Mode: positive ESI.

{"id": 1, "selectedIonMz": 903.6109, "mz_array": [452.312, 494.323, 453.315, 516.302, 104.109, 184.075, 495.325, 454.322, 903.623, 517.313, 474.287, 496.328, 476.314], "intensity_array": [1000, 449, 265, 218, 139, 94, 93, 92, 68, 56, 49, 31, 30], "label": ["", "", "", "", "", "C5H15NO4P+", "", "", "C44H93N2O12P2+ precursor", "", "", "", ""]}
Result: A weak lead: LPC O-14:1, C22H46NO6P, [2M+H]+. This ion alone may not settle the call. Elutes at 371 s.

{"id": 2, "selectedIonMz": 606.3489, "mz_array": [547.278, 104.108, 548.284, 503.251, 549.283, 547.219, 606.350, 504.246, 146.982, 184.074], "intensity_array": [1000, 329, 290, 87, 86, 74, 66, 58, 57, 44], "label": ["C28H45NaO7P+ loss of C3H9N", "C5H14NO+", "", "C26H41NaO6P+", "", "", "C31H54NNaO7P+ precursor", "", "C2H5NaO4P+", ""]}
Result: A weak lead: LPC 23:5, C31H54NO7P, [M+Na]+. This ion alone may not settle the call. Elutes at 380 s.

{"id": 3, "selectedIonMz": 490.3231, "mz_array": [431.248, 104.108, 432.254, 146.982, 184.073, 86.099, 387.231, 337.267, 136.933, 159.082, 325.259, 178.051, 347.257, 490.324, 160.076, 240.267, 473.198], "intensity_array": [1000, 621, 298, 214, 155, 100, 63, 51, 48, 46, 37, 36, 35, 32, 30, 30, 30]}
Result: The ion is C23H50NNaO6P+. Some main peaks are unassigned, so the spectrum may be mixed. Elutes at 386 s.

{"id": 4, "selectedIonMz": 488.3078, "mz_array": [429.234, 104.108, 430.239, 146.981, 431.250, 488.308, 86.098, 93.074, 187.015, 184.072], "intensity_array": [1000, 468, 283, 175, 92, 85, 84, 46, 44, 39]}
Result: The ion is C23H48NNaO6P+. This ion alone may not settle the call. Elutes at 388 s.

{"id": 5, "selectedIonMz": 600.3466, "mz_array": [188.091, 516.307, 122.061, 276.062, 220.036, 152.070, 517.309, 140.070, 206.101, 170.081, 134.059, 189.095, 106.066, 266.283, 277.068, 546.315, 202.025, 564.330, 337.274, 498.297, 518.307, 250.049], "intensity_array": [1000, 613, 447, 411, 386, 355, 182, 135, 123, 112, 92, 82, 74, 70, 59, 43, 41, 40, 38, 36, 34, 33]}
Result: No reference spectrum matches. No confident formula. By mass alone: 122.061 C7H8NO+, 106.066 C7H8N+. Elutes at 390 s.

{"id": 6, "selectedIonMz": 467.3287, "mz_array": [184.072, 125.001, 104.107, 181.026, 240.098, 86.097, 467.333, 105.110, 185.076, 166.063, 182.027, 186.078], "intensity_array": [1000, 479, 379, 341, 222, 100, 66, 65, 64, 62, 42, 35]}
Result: Ion formula probably C23H49NO6P+. What was isolated is the M+1 isotope of that ion. Elutes at 392 s.

{"id": 7, "selectedIonMz": 504.3408, "mz_array": [184.073, 104.108, 125.001, 240.098, 86.098, 181.028, 504.339, 313.273, 185.080, 215.956, 271.978, 217.950, 98.984, 459.241, 166.063, 105.113, 273.980, 213.948], "intensity_array": [1000, 540, 214, 163, 118, 102, 71, 68, 65, 65, 54, 41, 40, 36, 34, 34, 32, 32], "label": ["C5H15NO4P+", "C5H14NO+", "C2H6O4P+", "", "", "", "", "C19H37O3+", "", "", "", "", "", "", "", "", "", ""]}
Result: A weak lead: LPC O-18:3, C26H50NO6P, [M+H]+. Elutes at 394 s.

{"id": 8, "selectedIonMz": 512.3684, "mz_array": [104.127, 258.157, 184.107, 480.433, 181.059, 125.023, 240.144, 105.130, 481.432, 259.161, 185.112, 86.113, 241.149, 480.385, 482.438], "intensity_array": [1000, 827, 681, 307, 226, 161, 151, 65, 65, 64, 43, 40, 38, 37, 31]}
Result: The ion is C25H55NO7P+. This scan alone may not settle the call. Some main peaks are unassigned, so the spectrum may be mixed. Elutes at 402 s.

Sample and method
Organism: Mus musculus
MS platform: maXis 4G
Material: stomach
Extract: methanol-water (7:3)
Treatment: vehicle
Study: Bile acids gavage experiment
Keywords: bile acids, mice
Repository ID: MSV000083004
